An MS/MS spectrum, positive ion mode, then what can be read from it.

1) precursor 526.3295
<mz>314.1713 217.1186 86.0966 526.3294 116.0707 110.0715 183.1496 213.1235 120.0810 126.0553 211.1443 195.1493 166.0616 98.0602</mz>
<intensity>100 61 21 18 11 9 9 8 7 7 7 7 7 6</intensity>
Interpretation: Fragments with one fitting formula: 126.0553 C6H8NO2+, 120.0810 C8H10N+, 116.0707 C5H10NO2+, 110.0715 C5H8N3+, 98.0602 C5H8NO+, 86.0966 C5H12N+. Possible markers: 86.0966 (leucine or isoleucine immonium). Elutes at 2.1 min.

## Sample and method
Source: Mus musculus
Acquired on: Q Exactive
Study design: Fecal metabolomics of mice in four groups combining bile salt hydrolase status (BSH+ or BSH-) with air or intermittent hypoxia exposure. The study asks how hypoxia and bile salt hydrolase activity change the fecal bile acid and metabolite profile.
Material: feces
Title: IHCair BSH mouse fecal QE
Repository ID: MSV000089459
